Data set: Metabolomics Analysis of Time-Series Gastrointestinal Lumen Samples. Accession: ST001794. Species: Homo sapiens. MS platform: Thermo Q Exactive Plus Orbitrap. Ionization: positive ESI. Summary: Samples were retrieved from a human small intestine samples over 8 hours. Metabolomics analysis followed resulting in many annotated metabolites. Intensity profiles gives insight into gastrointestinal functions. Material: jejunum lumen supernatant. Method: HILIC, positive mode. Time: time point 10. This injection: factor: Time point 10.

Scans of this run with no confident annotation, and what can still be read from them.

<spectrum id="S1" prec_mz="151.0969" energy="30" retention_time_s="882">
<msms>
<pt Mz="52.6987" abundance="4"/>
<pt Mz="57.7528" abundance="5"/>
<pt Mz="60.3179" abundance="4"/>
<pt Mz="65.0769" abundance="4"/>
<pt Mz="72.7467" abundance="4"/>
<pt Mz="89.0600" abundance="100" annotation="C4H9O2+ loss of C2H6O2"/>
<pt Mz="117.5431" abundance="4"/>
<pt Mz="118.4905" abundance="4"/>
<pt Mz="151.0956" abundance="6" annotation="C6H15O4+ precursor"/>
</msms>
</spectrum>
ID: [M+H]+ of C6H14O4, probably Triethylene glycol, OCCOCCOCCO. Likely class: Organooxygen compounds. A better scan would help confirm this.
Chance of each structure for C6H14O4 [M+H]+: Triethylene glycol, OCCOCCOCCO 0.74; something else 0.26

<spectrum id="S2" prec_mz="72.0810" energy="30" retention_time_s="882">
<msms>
<pt Mz="55.0547" abundance="21" annotation="C4H7+ loss of NH3"/>
<pt Mz="57.0576" abundance="6"/>
<pt Mz="72.0810" abundance="100" annotation="C4H10N+ precursor"/>
</msms>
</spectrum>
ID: Composition C4H10N+; not identified further.

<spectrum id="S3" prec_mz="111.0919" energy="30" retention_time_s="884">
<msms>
<pt Mz="60.0153" abundance="1"/>
<pt Mz="70.0654" abundance="24" annotation="C4H8N+ loss of C2H3N"/>
<pt Mz="76.8558" abundance="1"/>
<pt Mz="111.0920" abundance="100" annotation="C6H11N2+ precursor"/>
</msms>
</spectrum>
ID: Composition C6H11N2+; not identified further. A better scan would help confirm this.
